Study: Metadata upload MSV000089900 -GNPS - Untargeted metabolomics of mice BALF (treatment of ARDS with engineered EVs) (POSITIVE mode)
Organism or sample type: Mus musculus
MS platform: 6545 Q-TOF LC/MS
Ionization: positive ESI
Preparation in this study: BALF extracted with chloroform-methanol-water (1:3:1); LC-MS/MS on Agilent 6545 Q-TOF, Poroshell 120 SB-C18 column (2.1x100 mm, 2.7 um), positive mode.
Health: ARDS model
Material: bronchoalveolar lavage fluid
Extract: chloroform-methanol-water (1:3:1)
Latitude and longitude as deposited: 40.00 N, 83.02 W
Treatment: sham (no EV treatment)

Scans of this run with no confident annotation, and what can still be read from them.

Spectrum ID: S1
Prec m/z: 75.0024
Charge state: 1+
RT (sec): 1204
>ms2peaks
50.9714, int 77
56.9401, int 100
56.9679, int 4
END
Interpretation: Reads as inorganic or metal-containing ion. This scan alone may not settle the call. Estimated probability 0.78.

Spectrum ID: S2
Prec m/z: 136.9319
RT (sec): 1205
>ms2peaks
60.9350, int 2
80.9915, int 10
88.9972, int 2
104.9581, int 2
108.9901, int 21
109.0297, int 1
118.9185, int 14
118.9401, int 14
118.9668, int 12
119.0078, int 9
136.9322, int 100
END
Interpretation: Reads as inorganic or metal-containing ion. This scan alone may not settle the call. Estimated probability 0.75.

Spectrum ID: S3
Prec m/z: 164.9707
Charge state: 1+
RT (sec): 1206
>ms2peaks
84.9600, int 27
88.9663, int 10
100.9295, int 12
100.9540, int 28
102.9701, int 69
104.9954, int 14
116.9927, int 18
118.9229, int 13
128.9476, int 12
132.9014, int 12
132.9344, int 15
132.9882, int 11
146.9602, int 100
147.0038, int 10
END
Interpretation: Reads as inorganic or metal-containing ion. Estimated probability 0.80.

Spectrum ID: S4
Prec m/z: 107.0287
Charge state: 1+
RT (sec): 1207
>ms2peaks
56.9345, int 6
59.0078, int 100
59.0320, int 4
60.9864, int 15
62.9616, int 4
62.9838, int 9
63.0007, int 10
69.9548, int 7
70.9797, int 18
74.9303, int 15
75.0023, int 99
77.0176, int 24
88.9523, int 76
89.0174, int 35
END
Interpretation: Mass differences fit H2O to 89.0174, CH2O to 77.0176, CH4O to 75.0023, C2H6O to 60.9864.

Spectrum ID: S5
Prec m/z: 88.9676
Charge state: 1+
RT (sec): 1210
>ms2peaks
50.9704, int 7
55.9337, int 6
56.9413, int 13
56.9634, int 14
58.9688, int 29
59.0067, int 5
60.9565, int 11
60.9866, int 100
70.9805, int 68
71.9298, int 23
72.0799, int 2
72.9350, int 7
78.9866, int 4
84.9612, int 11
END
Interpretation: Reads as inorganic or metal-containing ion. Estimated probability 0.80.

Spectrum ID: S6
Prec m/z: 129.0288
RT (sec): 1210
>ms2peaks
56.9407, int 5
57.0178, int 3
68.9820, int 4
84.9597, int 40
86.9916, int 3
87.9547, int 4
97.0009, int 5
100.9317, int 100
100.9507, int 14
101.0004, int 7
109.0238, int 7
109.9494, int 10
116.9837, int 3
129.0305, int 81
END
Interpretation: Reads as inorganic or metal-containing ion. Estimated probability 0.80.

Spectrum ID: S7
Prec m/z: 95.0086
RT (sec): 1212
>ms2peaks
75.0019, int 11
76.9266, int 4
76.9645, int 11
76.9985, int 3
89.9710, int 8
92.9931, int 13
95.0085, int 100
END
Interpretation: Mass differences fit H2O to 76.9985, HF to 75.0019.

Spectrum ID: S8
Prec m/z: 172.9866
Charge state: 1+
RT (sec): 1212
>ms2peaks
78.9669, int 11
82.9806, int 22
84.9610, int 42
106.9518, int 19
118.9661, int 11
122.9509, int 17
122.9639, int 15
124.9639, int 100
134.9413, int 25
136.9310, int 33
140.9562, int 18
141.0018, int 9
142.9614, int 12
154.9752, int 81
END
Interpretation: Reads as inorganic or metal-containing ion. Estimated probability 0.80.
